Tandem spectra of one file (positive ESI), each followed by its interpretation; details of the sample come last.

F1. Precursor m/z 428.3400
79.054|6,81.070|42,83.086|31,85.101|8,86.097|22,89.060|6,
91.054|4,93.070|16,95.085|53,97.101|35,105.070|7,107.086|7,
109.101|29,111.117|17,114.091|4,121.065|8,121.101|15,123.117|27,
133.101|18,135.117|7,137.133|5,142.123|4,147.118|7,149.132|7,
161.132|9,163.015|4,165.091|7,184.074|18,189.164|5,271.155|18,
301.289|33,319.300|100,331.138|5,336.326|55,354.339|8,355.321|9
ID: Low-mass fragments fit 165.091 C10H13O2+, 161.132 C12H17+, 149.132 C11H17+, 137.133 C10H17+, 135.117 C10H15+, 133.101 C10H13+, 123.117 C9H15+, 121.101 C9H13+, 121.065 C8H9O+, 111.117 C8H15+, 109.101 C8H13+, 107.086 C8H11+, 105.070 C8H9+, 97.101 C7H13+, 95.085 C7H11+, 93.070 C7H9+, 89.060 C4H9O2+, 86.097 C5H12N+, 85.101 C6H13+, 83.086 C6H11+, 81.070 C6H9+, 79.054 C6H7+. No formula scored well. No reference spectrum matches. RT 653 s.

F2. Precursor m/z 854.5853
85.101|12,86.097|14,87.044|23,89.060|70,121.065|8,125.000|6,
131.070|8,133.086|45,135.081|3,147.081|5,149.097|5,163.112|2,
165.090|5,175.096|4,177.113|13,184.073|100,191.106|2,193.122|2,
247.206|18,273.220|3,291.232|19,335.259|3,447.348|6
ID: Low-mass fragments fit 133.086 C6H13O3+, 131.070 C6H11O3+, 121.065 C8H9O+, 89.060 C4H9O2+, 87.044 C4H7O2+, 86.097 C5H12N+, 85.101 C6H13+. Commonly read as 133.086 (polyethylene glycol unit), 89.060 (polyethylene glycol unit), though other structures fit. No formula scored well. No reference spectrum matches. RT 633 s.

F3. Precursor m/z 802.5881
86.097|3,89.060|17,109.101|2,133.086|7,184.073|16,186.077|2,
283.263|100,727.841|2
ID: Tentatively CCCCCCCCCCCCCCCC(=O)OCCOCCOCCOCCOCCOCCOCCOCCOCCOCCOCCOCCO or a related isomer (C40H80O14, [M+NH4]+). RT 682 s.
Possible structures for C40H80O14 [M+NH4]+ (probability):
  69% CCCCCCCCCCCCCCCC(=O)OCCOCCOCCOCCOCCOCCOCCOCCOCCOCCOCCOCCO
  31% other
Assigned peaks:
  89.060 C4H9O2+
  133.086 C6H13O3+
  184.073 C9H12O4+•
  283.263 C18H35O2+

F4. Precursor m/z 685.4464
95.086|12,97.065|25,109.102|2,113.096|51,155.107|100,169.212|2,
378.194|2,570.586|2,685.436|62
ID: Formula candidates: C44H61O6+ (76% of fragment height). If right, neutral C44H60O6, [M+H]+. Assuming C44H61O6+: fragments: 155.107 C9H15O2+, 113.096 C7H13O+, 97.065 C6H9O+, 95.086 C7H11+. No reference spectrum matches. RT 669 s.

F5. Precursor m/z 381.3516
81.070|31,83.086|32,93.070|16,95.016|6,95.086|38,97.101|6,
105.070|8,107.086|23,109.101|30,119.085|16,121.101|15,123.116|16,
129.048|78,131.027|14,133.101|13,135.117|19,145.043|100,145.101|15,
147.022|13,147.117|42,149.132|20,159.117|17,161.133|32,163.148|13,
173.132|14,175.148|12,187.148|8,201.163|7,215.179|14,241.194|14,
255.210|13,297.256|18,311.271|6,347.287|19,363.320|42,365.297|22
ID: Ion formula probably C28H45+. RT 649 s.
Possible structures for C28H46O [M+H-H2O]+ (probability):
  16% Brassicasterol, CC(C)C(C)C=CC(C)C1CCC2C3CC=C4CC(O)CCC4(C)C3CCC12C
  84% other
Assigned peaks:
  81.070 C6H9+
  83.086 C6H11+
  93.070 C7H9+
  95.086 C7H11+
  97.101 C7H13+
  105.070 C8H9+
  107.086 C8H11+
  109.101 C8H13+
  119.085 C9H11+
  121.101 C9H13+
  123.116 C9H15+
  133.101 C10H13+
  135.117 C10H15+
  145.101 C11H13+
  147.117 C11H15+
  149.132 C11H17+
  159.117 C12H15+
  161.133 C12H17+
  163.148 C12H19+
  173.132 C13H17+
  175.148 C13H19+
  187.148 C14H19+ loss of C14H26
  201.163 C15H21+ loss of C13H24
  215.179 C16H23+ loss of C12H22
  255.210 C19H27+ loss of C9H18

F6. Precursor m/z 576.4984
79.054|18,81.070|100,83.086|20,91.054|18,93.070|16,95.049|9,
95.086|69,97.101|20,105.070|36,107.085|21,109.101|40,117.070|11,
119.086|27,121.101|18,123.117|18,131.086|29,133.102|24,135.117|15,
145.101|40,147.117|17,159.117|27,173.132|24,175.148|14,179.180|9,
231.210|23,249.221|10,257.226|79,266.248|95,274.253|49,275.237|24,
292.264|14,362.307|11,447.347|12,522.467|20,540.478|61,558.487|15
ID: A weak lead: Cer 36:4;O3, C36H65NO4, [M+H]+. RT 677 s.
Assigned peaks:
  79.054 C6H7+
  81.070 C6H9+
  83.086 C6H11+
  91.054 C7H7+
  93.070 C7H9+
  95.049 C6H7O+
  95.086 C7H11+
  97.101 C7H13+
  105.070 C8H9+
  107.085 C8H11+
  109.101 C8H13+
  117.070 C9H9+
  119.086 C9H11+
  121.101 C9H13+
  123.117 C9H15+
  131.086 C10H11+
  133.102 C10H13+
  135.117 C10H15+
  145.101 C11H13+
  147.117 C11H15+
  159.117 C12H15+
  173.132 C13H17+
  175.148 C13H19+
  179.180 C13H23+
  231.210 C17H27+
  249.221 C17H29O+
  257.226 C19H29+
  266.248 C17H32NO+
  274.253 C19H32N+
  275.237 C19H31O+
  292.264 C19H34NO+
  362.307 C23H40NO2+
  447.347 C28H47O4+ loss of C8H19N
  522.467 C36H60NO+ loss of 3 H2O
  540.478 C36H62NO2+ loss of 2 H2O
  558.487 C36H64NO3+ loss of H2O

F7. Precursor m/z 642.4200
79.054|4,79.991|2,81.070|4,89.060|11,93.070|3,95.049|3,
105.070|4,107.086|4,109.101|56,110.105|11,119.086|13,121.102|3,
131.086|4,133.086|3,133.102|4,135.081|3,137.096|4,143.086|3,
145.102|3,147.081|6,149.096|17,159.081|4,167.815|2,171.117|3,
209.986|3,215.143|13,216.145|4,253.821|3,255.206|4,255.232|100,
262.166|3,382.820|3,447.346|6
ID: Low-mass fragments fit 149.096 C10H13O+, 119.086 C9H11+, 109.101 C8H13+, 89.060 C4H9O2+. Formula candidates: C34H60NO10+ (88% of fragment height). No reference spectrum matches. RT 660 s.

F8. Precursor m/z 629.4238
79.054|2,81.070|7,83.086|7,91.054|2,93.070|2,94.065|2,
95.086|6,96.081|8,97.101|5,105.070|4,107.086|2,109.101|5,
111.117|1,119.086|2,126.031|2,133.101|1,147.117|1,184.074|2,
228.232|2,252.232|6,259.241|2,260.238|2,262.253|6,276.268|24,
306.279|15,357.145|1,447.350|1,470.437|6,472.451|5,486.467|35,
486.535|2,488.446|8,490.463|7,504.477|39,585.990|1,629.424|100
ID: Low-mass fragments fit 109.101 C8H13+, 105.070 C8H9+, 97.101 C7H13+, 96.081 C6H10N+, 95.086 C7H11+, 94.065 C6H8N+, 93.070 C7H9+, 83.086 C6H11+, 81.070 C6H9+, 79.054 C6H7+. No formula scored well. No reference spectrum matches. RT 630 s.

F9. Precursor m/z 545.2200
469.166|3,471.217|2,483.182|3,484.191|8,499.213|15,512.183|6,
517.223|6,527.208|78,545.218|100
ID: Formula candidates: C33H29N4O4+ (80% of fragment height). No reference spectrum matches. RT 665 s.

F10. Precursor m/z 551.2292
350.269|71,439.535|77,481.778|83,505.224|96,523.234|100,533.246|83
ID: Ion formula probably C32H31N4O5+. RT 663 s.

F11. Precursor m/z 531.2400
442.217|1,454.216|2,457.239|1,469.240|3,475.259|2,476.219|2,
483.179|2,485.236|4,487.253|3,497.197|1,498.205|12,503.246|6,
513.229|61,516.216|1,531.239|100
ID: Losses from the precursor: H2O to 513.229. Formula candidates: C31H36N2O4P+ (85% of fragment height). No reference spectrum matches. RT 683 s.

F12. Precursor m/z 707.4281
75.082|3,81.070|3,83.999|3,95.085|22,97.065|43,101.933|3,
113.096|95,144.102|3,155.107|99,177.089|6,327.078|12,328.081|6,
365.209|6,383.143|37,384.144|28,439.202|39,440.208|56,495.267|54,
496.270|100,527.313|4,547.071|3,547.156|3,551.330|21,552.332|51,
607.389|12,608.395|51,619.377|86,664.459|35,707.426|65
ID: Low-mass fragments fit 155.107 C9H15O2+, 113.096 C7H13O+, 97.065 C6H9O+, 95.085 C7H11+. No formula scored well. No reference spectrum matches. RT 669 s.

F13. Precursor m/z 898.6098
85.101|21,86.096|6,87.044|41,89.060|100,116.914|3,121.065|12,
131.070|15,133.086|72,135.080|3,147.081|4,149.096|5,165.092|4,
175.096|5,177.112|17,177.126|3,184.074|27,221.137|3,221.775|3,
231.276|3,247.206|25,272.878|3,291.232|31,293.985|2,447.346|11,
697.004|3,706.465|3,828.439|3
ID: Tentatively CCCCCCCCCc1ccc(OCCOCCOCCOCCOCCOCCOCCOCCOCCOCCOCCOCCOCCOCCOCCO)cc1 or a related isomer (C45H84O16, [M+NH4]+). RT 633 s.
Possible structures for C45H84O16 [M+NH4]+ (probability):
  39% CCCCCCCCCc1ccc(OCCOCCOCCOCCOCCOCCOCCOCCOCCOCCOCCOCCOCCOCCOCCO)cc1
  4% CCC(C)CCC(CC)c1ccc(OCCOCCOCCOCCOCCOCCOCCOCCOCCOCCOCCOCCOCCOCCOCCO)cc1
  57% other
Assigned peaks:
  85.101 C6H13+
  87.044 C4H7O2+
  89.060 C4H9O2+
  121.065 C8H9O+
  131.070 C6H11O3+
  133.086 C6H13O3+
  147.081 C10H11O+
  149.096 C10H13O+
  175.096 C8H15O4+
  177.112 C8H17O4+
  184.074 C9H12O4+•
  247.206 C17H27O+
  291.232 C19H31O2+
  447.346 C28H47O4+

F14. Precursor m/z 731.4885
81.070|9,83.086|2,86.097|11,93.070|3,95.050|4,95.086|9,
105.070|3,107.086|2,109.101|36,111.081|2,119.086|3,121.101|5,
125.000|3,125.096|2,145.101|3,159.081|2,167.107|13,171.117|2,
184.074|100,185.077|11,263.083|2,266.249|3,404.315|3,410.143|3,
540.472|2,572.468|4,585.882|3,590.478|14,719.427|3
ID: Low-mass fragments fit 167.107 C10H15O2+, 109.101 C8H13+, 95.086 C7H11+, 86.097 C5H12N+, 81.070 C6H9+. Formula candidates: C38H73N2O7P2+ (91% of fragment height). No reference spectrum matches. RT 647 s.

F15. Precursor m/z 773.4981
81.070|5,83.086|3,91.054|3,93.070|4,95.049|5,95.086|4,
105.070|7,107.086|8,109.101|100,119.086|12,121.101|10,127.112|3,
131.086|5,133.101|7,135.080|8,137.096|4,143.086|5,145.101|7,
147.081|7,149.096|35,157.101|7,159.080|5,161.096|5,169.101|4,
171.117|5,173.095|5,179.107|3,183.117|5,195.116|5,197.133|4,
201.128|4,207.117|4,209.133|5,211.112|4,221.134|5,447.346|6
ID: Tentatively 19'-Hexanoyloxyfucoxanthin, CCCCCC(=O)OCC(C=C=C1C(C)(C)CC(OC(C)=O)CC1(C)O)=CC=CC(C)=CC=CC=C(C)C=CC=C(C)C(=O)CC12OC1(C)CC(O)CC2(C)C or a related isomer (C48H68O8, [M+H]+). Likely class: Prenol lipids. RT 668 s.
Possible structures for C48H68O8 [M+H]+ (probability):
  35% 19'-Hexanoyloxyfucoxanthin, CCCCCC(=O)OCC(C=C=C1C(C)(C)CC(OC(C)=O)CC1(C)O)=CC=CC(C)=CC=CC=C(C)C=CC=C(C)C(=O)CC12OC1(C)CC(O)CC2(C)C
  65% other
Assigned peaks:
  81.070 C6H9+
  93.070 C7H9+
  95.049 C6H7O+
  95.086 C7H11+
  105.070 C8H9+
  107.086 C8H11+
  109.101 C8H13+
  119.086 C9H11+
  121.101 C9H13+
  131.086 C10H11+
  133.101 C10H13+
  135.080 C9H11O+
  143.086 C11H11+
  145.101 C11H13+
  147.081 C10H11O+
  149.096 C10H13O+
  157.101 C12H13+
  159.080 C11H11O+
  161.096 C11H13O+
  169.101 C13H13+
  171.117 C13H15+
  173.095 C12H13O+
  183.117 C14H15+
  195.116 C15H15+
  197.133 C15H17+
  207.117 C16H15+
  209.133 C16H17+
  447.346 C28H47O4+

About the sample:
Source given for the study: environmental samples
Mass spectrometer: Q Exactive
Method: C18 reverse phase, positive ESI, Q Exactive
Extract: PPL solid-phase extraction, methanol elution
Material: seawater dissolved organic matter
Dataset: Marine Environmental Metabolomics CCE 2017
